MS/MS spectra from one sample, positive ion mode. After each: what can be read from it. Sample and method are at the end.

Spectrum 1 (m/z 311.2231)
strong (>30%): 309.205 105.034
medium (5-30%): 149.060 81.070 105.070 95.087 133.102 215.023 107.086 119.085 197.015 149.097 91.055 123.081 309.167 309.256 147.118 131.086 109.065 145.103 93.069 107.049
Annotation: The ion is C18H31O4+. tR 4.5 min.
Peak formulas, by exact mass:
  81.070 C6H9+
  91.055 C7H7+
  93.069 C7H9+
  95.087 C7H11+
  105.034 C7H5O+
  105.070 C8H9+
  107.049 C7H7O+
  107.086 C8H11+
  109.065 C7H9O+
  119.085 C9H11+
  123.081 C8H11O+
  131.086 C10H11+
  133.102 C10H13+
  145.103 C11H13+
  147.118 C11H15+
  149.060 C9H9O2+
  149.097 C10H13O+

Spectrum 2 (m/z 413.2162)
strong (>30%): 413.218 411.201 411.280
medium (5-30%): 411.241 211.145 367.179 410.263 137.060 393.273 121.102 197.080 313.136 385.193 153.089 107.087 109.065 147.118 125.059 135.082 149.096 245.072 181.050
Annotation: Tentative composition C19H34NaO8+. Another ion of the same compound would help confirm this. tR 4.4 min.
Peak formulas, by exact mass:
  107.087 C8H11+
  109.065 C7H9O+
  121.102 C9H13+
  135.082 C9H11O+
  137.060 C8H9O2+
  147.118 C11H15+
  153.089 C7H14NaO2+
  413.218 C19H34NaO8+ precursor

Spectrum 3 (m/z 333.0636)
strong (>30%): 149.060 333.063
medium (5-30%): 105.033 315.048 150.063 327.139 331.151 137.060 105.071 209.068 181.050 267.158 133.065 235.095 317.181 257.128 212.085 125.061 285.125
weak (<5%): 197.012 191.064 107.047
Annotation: Reads as inorganic or metal-containing ion. A better scan would help confirm this. tR 3.9 min.

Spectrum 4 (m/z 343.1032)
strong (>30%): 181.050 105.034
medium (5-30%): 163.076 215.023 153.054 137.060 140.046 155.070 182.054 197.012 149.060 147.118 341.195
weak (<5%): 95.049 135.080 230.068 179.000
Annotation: [M+H-H2O]+ of C15H20O10; a weak lead is COc1cc(C(=O)OCC2OC(O)C(O)C(O)C2O)cc(OC)c1O or something close to it. tR 3.7 min.
Peak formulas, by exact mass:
  95.049 C6H7O+
  105.034 C7H5O+
  135.080 C9H11O+
  137.060 C8H9O2+
  147.118 C11H15+
  149.060 C9H9O2+
  153.054 C8H9O3+
  155.070 C8H11O3+
  163.076 C10H11O2+
  181.050 C9H9O4+
Ranked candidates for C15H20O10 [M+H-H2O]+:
  COc1cc(C(=O)OCC2OC(O)C(O)C(O)C2O)cc(OC)c1O (42%)
  Benzoic acid + 1O, 2MeO, O-Hex, COc1cc(C(=O)OC2OC(CO)C(O)C(O)C2O)cc(OC)c1O (8%)
  COc1cc(C(=O)OC2C(O)OC(CO)C(O)C2O)cc(OC)c1O (3%)
  COc1cc(C(=O)OC2C(O)C(O)OC(CO)C2O)cc(OC)c1O (in silico) (3%)
  something else (44%)

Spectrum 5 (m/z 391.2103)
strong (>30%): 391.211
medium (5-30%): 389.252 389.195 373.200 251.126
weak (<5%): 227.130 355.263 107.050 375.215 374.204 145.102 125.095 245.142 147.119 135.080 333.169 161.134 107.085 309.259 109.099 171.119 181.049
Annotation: Tentative composition C20H32NaO6+. A better scan would help confirm this. tR 4.1 min.
Peak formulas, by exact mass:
  107.050 C7H7O+
  145.102 C11H13+
  147.119 C11H15+
  161.134 C12H17+
  171.119 C13H15+
  227.130 C12H19O4+
  373.200 C20H30NaO5+ (loss of H2O)
  391.211 C20H32NaO6+ precursor

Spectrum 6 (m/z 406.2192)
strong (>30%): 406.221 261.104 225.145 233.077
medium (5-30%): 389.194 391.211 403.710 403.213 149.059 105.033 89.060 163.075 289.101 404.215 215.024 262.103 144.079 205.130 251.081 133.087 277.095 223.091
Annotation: Neutral losses: NH3 to 389.194. Low-mass fragments fit 89.060 C4H9O2+. Commonly read as 89.060 (polyethylene glycol unit), though other structures fit. Formula: undetermined. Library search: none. tR 3.7 min.

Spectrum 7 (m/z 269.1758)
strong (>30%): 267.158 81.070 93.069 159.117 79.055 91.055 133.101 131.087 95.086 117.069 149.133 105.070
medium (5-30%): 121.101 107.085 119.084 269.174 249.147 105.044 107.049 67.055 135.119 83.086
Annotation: Tentative composition C15H25O4+. tR 4.5 min.
Peak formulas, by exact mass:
  67.055 C5H7+
  79.055 C6H7+
  81.070 C6H9+
  83.086 C6H11+
  91.055 C7H7+
  93.069 C7H9+
  95.086 C7H11+
  105.070 C8H9+
  107.049 C7H7O+
  107.085 C8H11+
  117.069 C9H9+
  119.084 C9H11+
  121.101 C9H13+
  131.087 C10H11+
  133.101 C10H13+
  135.119 C10H15+
  149.133 C11H17+
  159.117 C12H15+
  269.174 C15H25O4+ precursor

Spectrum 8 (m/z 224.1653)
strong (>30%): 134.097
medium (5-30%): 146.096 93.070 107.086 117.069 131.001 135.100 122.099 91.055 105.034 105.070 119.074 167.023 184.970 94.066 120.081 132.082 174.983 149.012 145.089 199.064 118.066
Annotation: Tentative composition C13H22NO2+. A better scan would help confirm this. tR 4.6 min.
Peak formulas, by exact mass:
  91.055 C7H7+
  93.070 C7H9+
  94.066 C6H8N+
  105.034 C7H5O+
  105.070 C8H9+
  107.086 C8H11+
  117.069 C9H9+
  118.066 C8H8N+
  120.081 C8H10N+
  134.097 C9H12N+ (loss of C4H10O2)
  146.096 C10H12N+ (loss of C3H10O2)

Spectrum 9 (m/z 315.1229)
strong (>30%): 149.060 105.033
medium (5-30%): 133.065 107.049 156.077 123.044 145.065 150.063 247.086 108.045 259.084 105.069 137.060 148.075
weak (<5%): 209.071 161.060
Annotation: [M+H]+ of C18H18O5, probably Diethylene glycol dibenzoate, O=C(OCCOCCOC(=O)c1ccccc1)c1ccccc1. A better scan would help confirm this. tR 3.8 min.
Peak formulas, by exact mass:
  105.033 C7H5O+ benzoyl
  105.069 C8H9+
  107.049 C7H7O+
  123.044 C7H7O2+
  133.065 C9H9O+
  137.060 C8H9O2+
  145.065 C10H9O+
  149.060 C9H9O2+
  161.060 C10H9O2+
Ranked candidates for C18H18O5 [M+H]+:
  Diethylene glycol dibenzoate, O=C(OCCOCCOC(=O)c1ccccc1)c1ccccc1 (81%)
  something else (19%)

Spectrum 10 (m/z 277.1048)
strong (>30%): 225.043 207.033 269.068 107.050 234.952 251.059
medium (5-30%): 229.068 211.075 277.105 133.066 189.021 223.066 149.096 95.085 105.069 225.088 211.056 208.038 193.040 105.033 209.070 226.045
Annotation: Reads as siloxane background ion. tR 3.9 min.

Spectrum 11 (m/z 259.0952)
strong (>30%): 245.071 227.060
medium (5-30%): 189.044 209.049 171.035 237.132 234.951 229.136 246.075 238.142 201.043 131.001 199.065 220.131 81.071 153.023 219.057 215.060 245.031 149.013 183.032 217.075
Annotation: Reads as metal adduct ion. tR 4.8 min.

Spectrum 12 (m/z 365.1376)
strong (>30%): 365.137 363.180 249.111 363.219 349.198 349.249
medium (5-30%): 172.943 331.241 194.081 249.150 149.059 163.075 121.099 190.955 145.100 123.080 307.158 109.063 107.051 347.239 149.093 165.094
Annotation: Tentative composition C20H22NaO5+. A better scan would help confirm this. tR 4.1 min.

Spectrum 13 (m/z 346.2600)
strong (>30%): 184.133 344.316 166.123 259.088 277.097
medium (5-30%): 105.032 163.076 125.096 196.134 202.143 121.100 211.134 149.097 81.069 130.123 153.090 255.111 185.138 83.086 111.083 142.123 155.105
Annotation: Ion C18H36NO5+, likely [M+H]+ of C18H35NO5; structure open. A better scan would help confirm this. tR 4.0 min.
Peak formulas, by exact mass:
  81.069 C6H9+
  83.086 C6H11+
  121.100 C9H13+
  125.096 C8H13O+
  130.123 C7H16NO+
  142.123 C8H16NO+
  149.097 C10H13O+
  153.090 C9H13O2+
  163.076 C10H11O2+
  166.123 C10H16NO+
  184.133 C10H18NO2+
  202.143 C10H20NO3+

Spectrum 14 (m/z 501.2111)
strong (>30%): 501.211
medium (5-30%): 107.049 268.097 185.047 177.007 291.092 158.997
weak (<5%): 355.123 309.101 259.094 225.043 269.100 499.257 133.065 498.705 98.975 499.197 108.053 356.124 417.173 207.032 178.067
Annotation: [M+Na]+ of C25H34O9; a weak lead is OCC1OC(OC(CCc2ccc(O)cc2)CC(O)CCc2ccc(O)cc2)C(O)C(O)C1O or something close to it. tR 3.6 min.
Peak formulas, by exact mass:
  107.049 C7H7O+
  133.065 C9H9O+
  185.047 C8H9O5+
  207.032 C10H7O5+
  259.094 C13H16NaO4+
  309.101 C15H17O7+
  501.211 C25H34NaO9+ precursor
Ranked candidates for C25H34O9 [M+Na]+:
  OCC1OC(OC(CCc2ccc(O)cc2)CC(O)CCc2ccc(O)cc2)C(O)C(O)C1O (51%)
  something else (49%)

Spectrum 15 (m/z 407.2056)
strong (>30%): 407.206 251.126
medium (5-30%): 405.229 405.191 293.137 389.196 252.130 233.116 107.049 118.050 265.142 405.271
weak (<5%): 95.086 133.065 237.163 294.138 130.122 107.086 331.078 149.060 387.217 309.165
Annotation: Tentative composition C20H32NaO7+. tR 4.2 min.
Peak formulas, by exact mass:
  95.086 C7H11+
  107.049 C7H7O+
  107.086 C8H11+
  133.065 C9H9O+
  309.165 C15H26NaO5+ (loss of C5H6O2)
  389.196 C20H30NaO6+ (loss of H2O)
  407.206 C20H32NaO7+ precursor

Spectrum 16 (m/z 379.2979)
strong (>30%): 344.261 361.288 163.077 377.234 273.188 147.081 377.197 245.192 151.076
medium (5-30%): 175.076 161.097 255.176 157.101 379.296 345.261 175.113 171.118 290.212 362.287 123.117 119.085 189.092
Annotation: Ion C22H39N2O3+, likely [M+H]+ of C22H38N2O3; structure open. tR 4.8 min.
Peak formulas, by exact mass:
  119.085 C9H11+
  123.117 C9H15+
  147.081 C10H11O+
  151.076 C9H11O2+
  157.101 C12H13+
  161.097 C11H13O+
  163.077 C10H11O2+
  171.118 C13H15+
  175.076 C11H11O2+
  175.113 C12H15O+
  189.092 C12H13O2+
  245.192 C17H25O+
  290.212 C18H28NO2+ (loss of C4H11NO)
  344.261 C22H34NO2+ (loss of H2O + NH3)
  361.288 C22H37N2O2+ (loss of H2O)
  379.296 C22H39N2O3+ precursor

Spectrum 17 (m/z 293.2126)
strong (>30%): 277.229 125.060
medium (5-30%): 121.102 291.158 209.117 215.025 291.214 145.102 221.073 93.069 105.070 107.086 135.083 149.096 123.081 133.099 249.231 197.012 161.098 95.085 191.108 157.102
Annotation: Tentative composition C18H29O3+. A better scan would help confirm this. tR 4.3 min.

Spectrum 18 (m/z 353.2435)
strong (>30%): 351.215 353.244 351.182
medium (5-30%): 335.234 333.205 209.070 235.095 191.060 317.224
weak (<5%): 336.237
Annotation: Ion C19H33N2O4+, likely [M+H]+ of C19H32N2O4; structure open. Much of the strong signal is not assigned to this ion. tR 3.8 min.

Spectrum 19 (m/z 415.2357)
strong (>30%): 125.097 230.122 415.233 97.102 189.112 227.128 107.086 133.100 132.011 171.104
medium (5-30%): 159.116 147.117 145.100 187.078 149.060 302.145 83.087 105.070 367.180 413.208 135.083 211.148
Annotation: The ion is C21H35O8+. A better scan would help confirm this. tR 4.8 min.
Peak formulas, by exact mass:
  83.087 C6H11+
  97.102 C7H13+
  105.070 C8H9+
  107.086 C8H11+
  125.097 C8H13O+
  133.100 C10H13+
  135.083 C9H11O+
  145.100 C11H13+
  147.117 C11H15+
  149.060 C9H9O2+
  159.116 C12H15+
  171.104 C9H15O3+
  189.112 C9H17O4+
  211.148 C16H19+
  227.128 C12H19O4+
  367.180 C19H27O7+ (loss of C2H8O)
  415.233 C21H35O8+ precursor

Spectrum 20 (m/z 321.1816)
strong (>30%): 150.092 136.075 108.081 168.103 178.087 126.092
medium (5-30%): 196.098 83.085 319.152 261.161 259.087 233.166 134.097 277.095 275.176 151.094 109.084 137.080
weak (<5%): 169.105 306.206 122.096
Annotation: Ion C17H25N2O4+, likely [M+H]+ of C17H24N2O4; structure open. tR 3.9 min.
Peak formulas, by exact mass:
  83.085 C6H11+
  108.081 C7H10N+
  122.096 C8H12N+
  126.092 C7H12NO+
  134.097 C9H12N+
  136.075 C8H10NO+
  150.092 C9H12NO+
  168.103 C9H14NO2+
  178.087 C10H12NO2+
  196.098 C10H14NO3+
  233.166 C14H21N2O+ (loss of C3H4O3)
  261.161 C15H21N2O2+ (loss of C2H4O2)
  275.176 C16H23N2O2+ (loss of CH2O2)

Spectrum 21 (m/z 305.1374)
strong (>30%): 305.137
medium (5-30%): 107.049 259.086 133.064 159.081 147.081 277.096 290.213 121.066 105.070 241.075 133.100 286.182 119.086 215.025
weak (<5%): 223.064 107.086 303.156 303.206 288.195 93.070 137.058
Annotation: Low-mass fragments fit 107.086 C8H11+. Formula: undetermined. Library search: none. tR 4.0 min.

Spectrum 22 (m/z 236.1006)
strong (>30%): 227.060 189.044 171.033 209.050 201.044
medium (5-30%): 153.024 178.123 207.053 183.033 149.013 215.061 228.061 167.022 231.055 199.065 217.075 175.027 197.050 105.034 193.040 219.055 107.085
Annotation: Formula: undetermined. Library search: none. tR 4.9 min.

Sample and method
Sample origin: Homo sapiens
MS platform: impact
Study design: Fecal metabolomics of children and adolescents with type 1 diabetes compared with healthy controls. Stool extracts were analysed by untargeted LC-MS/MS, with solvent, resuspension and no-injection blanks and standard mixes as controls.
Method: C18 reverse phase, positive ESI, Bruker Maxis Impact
Material: feces
Extract: methanol-water (1:1)
Clinical group: type 1 diabetes
Project: SEED Grants - - Fecal
